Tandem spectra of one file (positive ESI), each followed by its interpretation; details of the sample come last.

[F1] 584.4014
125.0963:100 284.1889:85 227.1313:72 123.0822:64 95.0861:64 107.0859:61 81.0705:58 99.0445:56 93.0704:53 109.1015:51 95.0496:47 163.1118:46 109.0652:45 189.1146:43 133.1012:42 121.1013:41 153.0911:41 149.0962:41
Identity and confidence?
Low-mass fragments fit 163.1118 C11H15O+, 149.0962 C10H13O+, 133.1012 C10H13+, 121.1013 C9H13+, 109.1015 C8H13+, 109.0652 C7H9O+, 107.0859 C8H11+, 99.0445 C5H7O2+, 95.0861 C7H11+, 95.0496 C6H7O+, 93.0704 C7H9+, 81.0705 C6H9+. tR 5.0 min.

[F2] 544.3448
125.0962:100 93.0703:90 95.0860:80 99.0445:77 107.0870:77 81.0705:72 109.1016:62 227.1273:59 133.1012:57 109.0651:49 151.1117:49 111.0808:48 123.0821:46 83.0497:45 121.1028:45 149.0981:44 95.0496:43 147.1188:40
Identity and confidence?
Tentative composition C28H50NO9+. This ion alone may not settle the call. (p = 0.59). tR 5.0 min.
Annotated peaks: m/z 81.0705 C6H9+; m/z 83.0497 C5H7O+; m/z 93.0703 C7H9+; m/z 95.0496 C6H7O+; m/z 95.0860 C7H11+; m/z 99.0445 C5H7O2+; m/z 109.0651 C7H9O+; m/z 109.1016 C8H13+; m/z 111.0808 C7H11O+; m/z 133.1012 C10H13+; m/z 151.1117 C10H15O+; m/z 227.1273 C12H19O4+

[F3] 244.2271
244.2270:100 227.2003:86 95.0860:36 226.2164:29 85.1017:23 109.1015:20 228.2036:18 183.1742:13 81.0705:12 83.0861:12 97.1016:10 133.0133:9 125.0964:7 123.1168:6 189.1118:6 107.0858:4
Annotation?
Tentatively N-lauroylethanolamine, CCCCCCCCCCCC(=O)NCCO or a related isomer (C14H29NO2, [M+H]+). (p = 0.51). tR 5.0 min.
Annotated peaks: m/z 81.0705 C6H9+ (C8H21NO2 lost); m/z 83.0861 C6H11+ (C8H19NO2 lost); m/z 85.1017 C6H13+ (C8H17NO2 lost); m/z 95.0860 C7H11+ (C7H19NO2 lost); m/z 97.1016 C7H13+ (C7H17NO2 lost); m/z 107.0858 C8H11+ (C6H19NO2 lost); m/z 109.1015 C8H13+ (C6H17NO2 lost); m/z 123.1168 C9H15+ (C5H15NO2 lost); m/z 183.1742 C12H23O+ (C2H7NO lost); m/z 226.2164 C14H28NO+ (H2O lost); m/z 227.2003 C14H27O2+ (NH3 lost); m/z 244.2270 C14H30NO2+ precursor
Chance of each structure for C14H29NO2 [M+H]+: 0.51 N-lauroylethanolamine, CCCCCCCCCCCC(=O)NCCO; 0.11 N-(3-hydroxypropyl)undecanamide, CCCCCCCCCCC(=O)NCCCO; 0.05 2-aminoethyl dodecanoate, CCCCCCCCCCCC(=O)OCCN; 0.33 none of these

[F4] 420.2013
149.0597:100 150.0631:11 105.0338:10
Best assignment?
[M+NH4]+ of C22H26O7; best candidate, uncertain: 2-[2-[2-(2-benzoyloxyethoxy)ethoxy]ethoxy]ethyl benzoate, O=C(OCCOCCOCCOCCOC(=O)c1ccccc1)c1ccccc1. A better scan would help confirm this. (p = 0.66). tR 5.0 min.
Annotated peaks: m/z 105.0338 C7H5O+; m/z 149.0597 C9H9O2+
Chance of each structure for C22H26O7 [M+NH4]+: 0.66 2-[2-[2-(2-benzoyloxyethoxy)ethoxy]ethoxy]ethyl benzoate, O=C(OCCOCCOCCOCCOC(=O)c1ccccc1)c1ccccc1; 0.34 none of these

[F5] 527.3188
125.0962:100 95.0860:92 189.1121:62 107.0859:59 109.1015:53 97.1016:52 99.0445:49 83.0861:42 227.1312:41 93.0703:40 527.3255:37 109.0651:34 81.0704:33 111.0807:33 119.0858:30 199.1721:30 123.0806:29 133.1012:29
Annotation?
Formula candidates: C26H48NaO9+ (score 0.13, explains 87%); C28H47O9+ (score 0.08, explains 87%). Low-mass fragments fit 133.1012 C10H13+, 119.0858 C9H11+, 111.0807 C7H11O+, 109.1015 C8H13+, 109.0651 C7H9O+, 107.0859 C8H11+, 99.0445 C5H7O2+, 97.1016 C7H13+, 95.0860 C7H11+, 93.0703 C7H9+, 83.0861 C6H11+, 81.0704 C6H9+. tR 4.9 min.

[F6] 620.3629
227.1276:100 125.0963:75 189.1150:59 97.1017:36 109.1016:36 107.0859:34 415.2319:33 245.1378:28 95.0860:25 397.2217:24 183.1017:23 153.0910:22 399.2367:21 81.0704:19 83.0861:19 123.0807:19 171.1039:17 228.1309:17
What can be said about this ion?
Tentative composition C30H54NO12+. (p = 0.88). tR 5.0 min.
Annotated peaks: m/z 81.0704 C6H9+; m/z 83.0861 C6H11+; m/z 95.0860 C7H11+; m/z 97.1017 C7H13+; m/z 107.0859 C8H11+; m/z 109.1016 C8H13+; m/z 153.0910 C9H13O2+; m/z 171.1039 C12H13N+•; m/z 183.1017 C10H15O3+; m/z 189.1150 C12H15NO+•; m/z 227.1276 C12H19O4+; m/z 245.1378 C12H21O5+; m/z 397.2217 C21H33O7+; m/z 399.2367 C21H35O7+; m/z 415.2319 C21H35O8+

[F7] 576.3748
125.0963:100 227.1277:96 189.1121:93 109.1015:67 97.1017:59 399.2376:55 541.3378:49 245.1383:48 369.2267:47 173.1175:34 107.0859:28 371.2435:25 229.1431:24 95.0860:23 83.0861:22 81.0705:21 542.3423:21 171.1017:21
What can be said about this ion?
Tentative composition C29H54NO10+. tR 5.0 min.
Annotated peaks: m/z 81.0705 C6H9+; m/z 83.0861 C6H11+; m/z 95.0860 C7H11+; m/z 97.1017 C7H13+; m/z 107.0859 C8H11+; m/z 109.1015 C8H13+; m/z 171.1017 C9H15O3+; m/z 173.1175 C9H17O3+; m/z 189.1121 C9H17O4+; m/z 227.1277 C12H19O4+; m/z 229.1431 C12H21O4+; m/z 245.1383 C12H21O5+; m/z 369.2267 C20H33O6+; m/z 371.2435 C20H35O6+; m/z 399.2376 C21H35O7+ (C8H19NO3 lost); m/z 541.3378 C29H49O9+ (H2O + NH3 lost)

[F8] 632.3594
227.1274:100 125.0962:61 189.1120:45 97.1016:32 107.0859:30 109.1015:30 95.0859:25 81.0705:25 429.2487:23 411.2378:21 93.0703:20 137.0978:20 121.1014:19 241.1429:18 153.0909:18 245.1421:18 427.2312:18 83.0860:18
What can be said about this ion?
Low-mass fragments fit 121.1014 C9H13+, 109.1015 C8H13+, 107.0859 C8H11+, 97.1016 C7H13+, 95.0859 C7H11+, 93.0703 C7H9+, 83.0860 C6H11+, 81.0705 C6H9+. tR 5.0 min.

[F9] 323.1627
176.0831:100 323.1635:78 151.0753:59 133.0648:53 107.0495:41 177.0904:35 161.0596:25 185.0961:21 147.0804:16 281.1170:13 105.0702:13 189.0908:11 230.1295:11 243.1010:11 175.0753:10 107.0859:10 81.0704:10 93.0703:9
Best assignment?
Formula candidates: C21H23O3+ (score 0.48, explains 100%). Losses from the precursor: C3H6 to 281.1170. Low-mass fragments fit 107.0859 C8H11+, 107.0495 C7H7O+, 105.0702 C8H9+, 93.0703 C7H9+, 81.0704 C6H9+. tR 5.0 min.

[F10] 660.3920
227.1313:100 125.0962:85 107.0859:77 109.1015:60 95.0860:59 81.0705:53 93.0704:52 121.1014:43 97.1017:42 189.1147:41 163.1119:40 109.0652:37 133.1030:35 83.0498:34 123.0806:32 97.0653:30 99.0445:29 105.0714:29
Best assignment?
Low-mass fragments fit 163.1119 C11H15O+, 121.1014 C9H13+, 109.1015 C8H13+, 109.0652 C7H9O+, 107.0859 C8H11+, 99.0445 C5H7O2+, 97.1017 C7H13+, 97.0653 C6H9O+, 95.0860 C7H11+, 93.0704 C7H9+, 83.0498 C5H7O+, 81.0705 C6H9+. tR 5.0 min.

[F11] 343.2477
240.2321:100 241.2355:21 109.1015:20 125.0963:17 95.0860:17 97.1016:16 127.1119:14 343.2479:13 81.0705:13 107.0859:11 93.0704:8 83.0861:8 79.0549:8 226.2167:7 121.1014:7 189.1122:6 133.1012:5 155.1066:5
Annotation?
Composition C19H35O5+; not identified further. This ion alone may not settle the call. tR 5.0 min.

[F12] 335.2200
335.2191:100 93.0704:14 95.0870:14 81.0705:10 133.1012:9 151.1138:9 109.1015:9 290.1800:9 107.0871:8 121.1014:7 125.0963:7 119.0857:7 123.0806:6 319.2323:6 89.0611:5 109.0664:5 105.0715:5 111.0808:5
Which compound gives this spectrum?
Likely formula C18H32O4 ([M+Na]+, ion C18H32NaO4+). A better scan would help confirm this. (p = 0.74). tR 5.0 min.
Annotated peaks: m/z 81.0705 C6H9+; m/z 93.0704 C7H9+; m/z 109.1015 C8H13+; m/z 111.0808 C7H11O+; m/z 119.0857 C9H11+; m/z 121.1014 C9H13+; m/z 133.1012 C10H13+; m/z 335.2191 C18H32NaO4+ precursor

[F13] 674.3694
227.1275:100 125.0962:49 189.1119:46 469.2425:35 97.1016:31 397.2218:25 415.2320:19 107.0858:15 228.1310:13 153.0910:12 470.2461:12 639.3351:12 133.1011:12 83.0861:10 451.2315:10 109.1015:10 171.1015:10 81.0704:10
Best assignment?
Losses from the precursor: H2O + NH3 to 639.3351. Low-mass fragments fit 133.1011 C10H13+, 109.1015 C8H13+, 107.0858 C8H11+, 97.1016 C7H13+, 83.0861 C6H11+, 81.0704 C6H9+. tR 5.0 min.

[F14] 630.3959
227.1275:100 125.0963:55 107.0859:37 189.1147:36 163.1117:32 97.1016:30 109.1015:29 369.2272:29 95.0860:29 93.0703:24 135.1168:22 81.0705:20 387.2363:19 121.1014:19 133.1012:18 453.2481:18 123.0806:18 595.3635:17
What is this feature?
Formula candidates: C31H56N3O10+ (score 0.11, explains 96%). Low-mass fragments fit 135.1168 C10H15+, 133.1012 C10H13+, 121.1014 C9H13+, 109.1015 C8H13+, 107.0859 C8H11+, 97.1016 C7H13+, 95.0860 C7H11+, 93.0703 C7H9+, 81.0705 C6H9+. tR 5.0 min.

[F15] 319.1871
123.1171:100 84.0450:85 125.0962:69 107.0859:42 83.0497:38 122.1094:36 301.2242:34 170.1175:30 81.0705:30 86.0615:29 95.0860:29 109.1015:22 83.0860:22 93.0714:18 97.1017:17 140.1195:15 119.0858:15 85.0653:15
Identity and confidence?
Formula candidates: C14H27N2O6+ (score 0.13, explains 83%); C15H31N2OS2+ (score 0.13, explains 78%). Low-mass fragments fit 123.1171 C9H15+, 119.0858 C9H11+, 109.1015 C8H13+, 107.0859 C8H11+, 97.1017 C7H13+, 95.0860 C7H11+, 85.0653 C5H9O+, 84.0450 C4H6NO+, 83.0860 C6H11+, 83.0497 C5H7O+, 81.0705 C6H9+. tR 4.9 min.

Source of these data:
Source: Homo sapiens
Instrument: Q Exactive
Preparation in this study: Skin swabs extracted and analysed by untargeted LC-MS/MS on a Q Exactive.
Material: skin swab
Data set: MS Person Group 2
Accession: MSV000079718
